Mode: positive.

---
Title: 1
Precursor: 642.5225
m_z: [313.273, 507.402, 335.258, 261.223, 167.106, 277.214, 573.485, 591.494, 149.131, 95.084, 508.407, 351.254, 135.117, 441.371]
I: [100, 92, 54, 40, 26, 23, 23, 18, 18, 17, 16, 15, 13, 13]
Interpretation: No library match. Formula: undetermined. By mass alone: 135.117 C10H15+, 95.084 C7H11+. Observed at 16.8 min.

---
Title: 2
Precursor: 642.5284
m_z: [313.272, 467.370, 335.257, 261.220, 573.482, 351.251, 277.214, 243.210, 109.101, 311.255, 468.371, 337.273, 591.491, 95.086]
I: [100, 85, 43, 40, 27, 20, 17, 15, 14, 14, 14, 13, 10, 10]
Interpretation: Likely formula C37H68O7 ([M+NH4]+, ion C37H72NO7+). This scan alone may not settle the call. (p = 0.76). Observed at 17.0 min.
Assigned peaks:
  95.086 C7H11+
  109.101 C8H13+
  243.210 C18H27+
  261.220 C18H29O+
  277.214 C18H29O2+
  311.255 C19H35O3+
  313.272 C19H37O3+
  335.257 C21H35O3+
  337.273 C21H37O3+
  351.251 C21H35O4+
  467.370 C28H51O5+

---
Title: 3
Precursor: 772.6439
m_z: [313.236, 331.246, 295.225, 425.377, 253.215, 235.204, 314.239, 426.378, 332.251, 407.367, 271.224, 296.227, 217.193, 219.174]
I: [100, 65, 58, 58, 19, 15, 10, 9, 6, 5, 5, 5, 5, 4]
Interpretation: Likely formula C48H82O6 ([M+NH4]+, ion C48H86NO6+). (p = 0.84). Observed at 16.9 min.
Assigned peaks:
  219.174 C15H23O+
  235.204 C16H27O+
  253.215 C16H29O2+
  271.224 C16H31O3+
  295.225 C18H31O3+
  313.236 C18H33O4+
  331.246 C18H35O5+
  407.367 C30H47+
  425.377 C30H49O+

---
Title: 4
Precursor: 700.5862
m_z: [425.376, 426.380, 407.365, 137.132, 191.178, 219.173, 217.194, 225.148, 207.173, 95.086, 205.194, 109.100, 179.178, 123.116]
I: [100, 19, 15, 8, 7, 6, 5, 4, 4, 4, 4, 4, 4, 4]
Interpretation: Likely formula C44H74O5 ([M+NH4]+, ion C44H78NO5+). (p = 0.83). Observed at 16.7 min.
Assigned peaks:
  95.086 C7H11+
  137.132 C10H17+
  191.178 C14H23+
  207.173 C14H23O+
  217.194 C16H25+
  219.173 C15H23O+
  225.148 C13H21O3+
  407.365 C30H47+
  425.376 C30H49O+

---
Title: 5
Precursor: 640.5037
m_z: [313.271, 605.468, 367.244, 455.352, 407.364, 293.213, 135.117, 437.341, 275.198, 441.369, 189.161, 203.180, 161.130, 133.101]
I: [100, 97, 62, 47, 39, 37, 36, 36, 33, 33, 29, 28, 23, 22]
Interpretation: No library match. Formula: undetermined. Losses from the precursor: H2O + NH3 to 605.468. Observed at 16.6 min.

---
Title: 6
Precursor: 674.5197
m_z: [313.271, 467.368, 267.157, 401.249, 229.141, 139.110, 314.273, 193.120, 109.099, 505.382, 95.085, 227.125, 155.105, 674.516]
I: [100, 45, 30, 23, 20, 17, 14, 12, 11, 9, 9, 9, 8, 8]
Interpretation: Likely formula C37H68O9 ([M+NH4]+, ion C37H72NO9+). This scan alone may not settle the call. (p = 0.91). Observed at 16.3 min.
Assigned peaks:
  95.085 C7H11+
  139.110 C9H15O+
  267.157 C15H23O4+
  313.271 C19H37O3+
  401.249 C21H37O7+
  674.516 precursor

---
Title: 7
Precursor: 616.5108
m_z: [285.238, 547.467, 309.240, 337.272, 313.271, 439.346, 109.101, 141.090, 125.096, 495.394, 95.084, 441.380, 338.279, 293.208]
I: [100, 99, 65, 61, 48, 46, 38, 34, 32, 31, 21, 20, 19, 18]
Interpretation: Ion formula probably C35H70NO7+. This scan alone may not settle the call. Observed at 16.5 min.

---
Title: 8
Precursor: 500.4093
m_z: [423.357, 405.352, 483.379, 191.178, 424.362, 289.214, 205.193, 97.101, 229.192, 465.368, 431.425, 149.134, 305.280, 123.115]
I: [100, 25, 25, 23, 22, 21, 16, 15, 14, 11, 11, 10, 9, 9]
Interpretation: Likely formula C32H50O3 ([M+NH4]+, ion C32H54NO3+). Some main peaks are unassigned, so the spectrum may be mixed. Observed at 16.4 min.

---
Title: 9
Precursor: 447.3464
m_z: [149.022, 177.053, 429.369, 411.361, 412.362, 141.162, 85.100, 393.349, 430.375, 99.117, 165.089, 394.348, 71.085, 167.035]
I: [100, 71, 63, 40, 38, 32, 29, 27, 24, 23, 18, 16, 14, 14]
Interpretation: Composition C28H47O4+; not identified further. Observed at 16.5 min.

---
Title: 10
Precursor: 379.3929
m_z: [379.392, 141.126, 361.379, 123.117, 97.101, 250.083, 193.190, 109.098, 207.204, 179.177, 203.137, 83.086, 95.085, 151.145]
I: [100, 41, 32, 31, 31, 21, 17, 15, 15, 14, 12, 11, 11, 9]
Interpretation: Ion formula probably C26H51O+. Observed at 16.2 min.

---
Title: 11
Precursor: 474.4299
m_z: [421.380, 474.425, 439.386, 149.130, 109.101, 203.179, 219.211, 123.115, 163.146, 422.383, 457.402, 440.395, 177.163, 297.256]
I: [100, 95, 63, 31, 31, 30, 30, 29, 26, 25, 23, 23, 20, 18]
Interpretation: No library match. Formula: undetermined. Losses from the precursor: NH3 to 457.402. By mass alone: 163.146 C12H19+, 109.101 C8H13+. Observed at 16.1 min.

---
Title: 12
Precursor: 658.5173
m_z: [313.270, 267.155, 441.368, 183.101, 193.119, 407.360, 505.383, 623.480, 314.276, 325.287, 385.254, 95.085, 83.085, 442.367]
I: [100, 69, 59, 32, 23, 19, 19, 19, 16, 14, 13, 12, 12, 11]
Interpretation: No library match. Formula: undetermined. Losses from the precursor: H2O + NH3 to 623.480. By mass alone: 95.085 C7H11+, 83.085 C6H11+. Observed at 16.2 min.

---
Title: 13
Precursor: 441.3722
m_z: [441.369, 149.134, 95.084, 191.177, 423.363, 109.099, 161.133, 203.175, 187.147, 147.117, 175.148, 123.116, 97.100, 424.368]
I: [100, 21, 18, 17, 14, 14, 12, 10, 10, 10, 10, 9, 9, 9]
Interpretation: Composition C30H49O2+; not identified further. Observed at 16.6 min.

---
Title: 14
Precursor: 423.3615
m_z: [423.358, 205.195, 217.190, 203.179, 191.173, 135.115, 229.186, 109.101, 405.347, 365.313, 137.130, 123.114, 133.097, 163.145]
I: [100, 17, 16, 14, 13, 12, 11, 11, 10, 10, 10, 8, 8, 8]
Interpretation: Composition C30H47O+; not identified further. Observed at 16.4 min.

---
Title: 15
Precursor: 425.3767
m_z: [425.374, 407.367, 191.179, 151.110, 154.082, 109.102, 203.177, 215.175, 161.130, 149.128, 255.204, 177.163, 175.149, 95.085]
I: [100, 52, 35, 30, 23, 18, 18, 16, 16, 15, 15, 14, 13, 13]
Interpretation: Composition C30H49O+; not identified further. Observed at 16.1 min.

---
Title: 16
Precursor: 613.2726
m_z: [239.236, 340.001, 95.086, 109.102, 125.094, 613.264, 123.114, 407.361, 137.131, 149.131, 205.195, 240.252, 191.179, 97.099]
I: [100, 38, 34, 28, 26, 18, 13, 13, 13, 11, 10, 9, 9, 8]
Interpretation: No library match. Formula: undetermined. By mass alone: 137.131 C10H17+, 95.086 C7H11+. Observed at 16.7 min.

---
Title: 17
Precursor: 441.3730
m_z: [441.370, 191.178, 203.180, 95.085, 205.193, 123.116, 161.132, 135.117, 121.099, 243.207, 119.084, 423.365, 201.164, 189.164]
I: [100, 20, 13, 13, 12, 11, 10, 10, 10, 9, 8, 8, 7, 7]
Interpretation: Composition C30H49O2+; not identified further. Observed at 16.6 min.

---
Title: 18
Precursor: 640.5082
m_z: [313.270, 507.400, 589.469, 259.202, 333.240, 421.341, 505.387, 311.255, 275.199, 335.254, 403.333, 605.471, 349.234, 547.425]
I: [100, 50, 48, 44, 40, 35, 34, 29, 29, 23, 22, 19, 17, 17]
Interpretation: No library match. Formula: undetermined. Losses from the precursor: H2O + NH3 to 605.471. Observed at 16.4 min.

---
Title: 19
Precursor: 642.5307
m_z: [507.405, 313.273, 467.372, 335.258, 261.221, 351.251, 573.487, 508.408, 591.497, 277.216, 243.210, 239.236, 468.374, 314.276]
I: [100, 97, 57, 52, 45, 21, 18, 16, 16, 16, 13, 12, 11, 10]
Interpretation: Likely formula C37H68O7 ([M+NH4]+, ion C37H72NO7+). This scan alone may not settle the call. (p = 0.71). Observed at 16.9 min.
Assigned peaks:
  239.236 C16H31O+
  243.210 C18H27+
  261.221 C18H29O+
  277.216 C18H29O2+
  313.273 C19H37O3+
  335.258 C21H35O3+
  351.251 C21H35O4+
  467.372 C28H51O5+

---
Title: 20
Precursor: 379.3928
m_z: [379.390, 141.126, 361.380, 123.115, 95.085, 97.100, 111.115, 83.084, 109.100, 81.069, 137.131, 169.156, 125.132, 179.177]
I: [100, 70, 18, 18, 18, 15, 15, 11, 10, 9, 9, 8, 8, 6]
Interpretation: Ion formula probably C26H51O+. This ion alone may not settle the call. (p = 0.85). Observed at 16.2 min.
Assigned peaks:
  81.069 C6H9+
  95.085 C7H11+
  109.100 C8H13+
  125.132 C9H17+
  141.126 C9H17O+
  361.380 C26H49+ loss of H2O
  379.390 precursor

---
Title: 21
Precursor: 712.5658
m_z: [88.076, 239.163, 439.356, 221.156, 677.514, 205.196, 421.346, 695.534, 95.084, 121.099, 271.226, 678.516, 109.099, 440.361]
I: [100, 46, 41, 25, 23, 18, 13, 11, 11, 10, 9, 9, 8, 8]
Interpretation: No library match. Formula: undetermined. By mass alone: 88.076 C4H10NO+. Observed at 16.9 min.

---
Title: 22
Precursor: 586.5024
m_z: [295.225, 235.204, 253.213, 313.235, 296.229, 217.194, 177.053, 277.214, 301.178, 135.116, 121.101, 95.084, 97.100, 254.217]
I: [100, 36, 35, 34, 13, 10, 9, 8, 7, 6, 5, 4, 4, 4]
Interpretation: Ion formula probably C34H68NO6+. (p = 0.53). Observed at 17.0 min.
Assigned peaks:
  95.084 C7H11+
  97.100 C7H13+
  135.116 C10H15+
  177.053 C10H9O3+
  217.194 C16H25+
  235.204 C16H27O+
  253.213 C16H29O2+
  277.214 C18H29O2+
  295.225 C18H31O3+
  313.235 C18H33O4+

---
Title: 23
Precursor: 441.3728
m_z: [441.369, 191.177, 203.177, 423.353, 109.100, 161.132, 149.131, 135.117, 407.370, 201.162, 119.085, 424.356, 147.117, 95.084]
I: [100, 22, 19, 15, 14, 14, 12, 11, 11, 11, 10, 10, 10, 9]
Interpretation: Composition C30H49O2+; not identified further. Observed at 16.6 min.

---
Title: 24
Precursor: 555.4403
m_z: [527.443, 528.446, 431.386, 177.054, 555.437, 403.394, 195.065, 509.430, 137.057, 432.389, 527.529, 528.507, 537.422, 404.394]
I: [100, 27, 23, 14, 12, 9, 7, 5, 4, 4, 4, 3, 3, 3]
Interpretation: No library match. Ranked ion formulas (unconfirmed): C36H59O4+, score 0.63. If right, neutral C36H58O4, [M+H]+. Assuming C36H59O4+: fragment formulas: 527.443 C35H59O3+, 509.430 C35H57O2+, 431.386 C29H51O2+, 403.394 C28H51O+, 195.065 C10H11O4+, 177.054 C10H9O3+. Losses from the precursor: CO to 527.443. Observed at 16.5 min.

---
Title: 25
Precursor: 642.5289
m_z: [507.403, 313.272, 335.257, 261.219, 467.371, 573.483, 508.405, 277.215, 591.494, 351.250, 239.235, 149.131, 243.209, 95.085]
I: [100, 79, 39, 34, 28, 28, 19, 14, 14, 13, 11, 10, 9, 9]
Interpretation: Ion formula probably C37H72NO7+. (p = 0.56). Observed at 16.8 min.
Assigned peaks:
  95.085 C7H11+
  239.235 C16H31O+
  243.209 C18H27+
  261.219 C18H29O+
  277.215 C18H29O2+
  313.272 C19H37O3+
  335.257 C21H35O3+
  351.250 C21H35O4+
  467.371 C28H51O5+

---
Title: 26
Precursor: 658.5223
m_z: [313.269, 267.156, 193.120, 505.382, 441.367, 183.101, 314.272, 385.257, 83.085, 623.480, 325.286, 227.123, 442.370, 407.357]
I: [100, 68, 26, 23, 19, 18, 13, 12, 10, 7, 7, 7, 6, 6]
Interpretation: Ion formula probably C37H72NO8+. This scan alone may not settle the call. Some main peaks are unassigned, so the spectrum may be mixed. Observed at 16.2 min.

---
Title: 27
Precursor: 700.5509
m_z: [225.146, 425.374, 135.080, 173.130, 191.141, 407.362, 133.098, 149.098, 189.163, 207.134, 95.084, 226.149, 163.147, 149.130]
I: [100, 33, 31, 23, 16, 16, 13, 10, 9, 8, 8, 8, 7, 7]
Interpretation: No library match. Formula: undetermined. By mass alone: 163.147 C12H19+, 135.080 C9H11O+, 95.084 C7H11+. Observed at 17.0 min.

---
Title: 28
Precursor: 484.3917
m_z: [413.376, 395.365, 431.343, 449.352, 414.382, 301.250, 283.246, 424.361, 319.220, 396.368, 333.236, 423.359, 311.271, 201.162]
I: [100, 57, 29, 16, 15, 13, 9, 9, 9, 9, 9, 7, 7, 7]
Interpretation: Ion formula probably C29H55ClNO2+. (p = 0.89). Observed at 16.8 min.
Assigned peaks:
  201.162 C15H21+
  414.382 C26H53ClN+ loss of C3H2O2
  431.343 C29H48Cl+ loss of 2 H2O + NH3
  449.352 C29H50ClO+ loss of H2O + NH3

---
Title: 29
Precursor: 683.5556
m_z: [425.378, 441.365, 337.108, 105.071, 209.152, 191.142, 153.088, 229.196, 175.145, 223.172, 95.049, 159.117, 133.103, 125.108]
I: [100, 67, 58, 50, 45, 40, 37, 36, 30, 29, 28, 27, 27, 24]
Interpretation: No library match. Formula: undetermined. By mass alone: 159.117 C12H15+, 125.108 C7H13N2+, 95.049 C6H7O+. Observed at 16.8 min.

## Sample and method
Species: Euphorbia myrsinites
Acquired on: Maxis II q-TOF
Preparation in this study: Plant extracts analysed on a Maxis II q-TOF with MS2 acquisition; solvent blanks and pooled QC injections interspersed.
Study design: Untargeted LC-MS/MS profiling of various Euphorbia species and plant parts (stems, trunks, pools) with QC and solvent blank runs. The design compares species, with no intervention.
Dataset: Various plant parts
Keywords: Euphorbia, LC-MS
Accession: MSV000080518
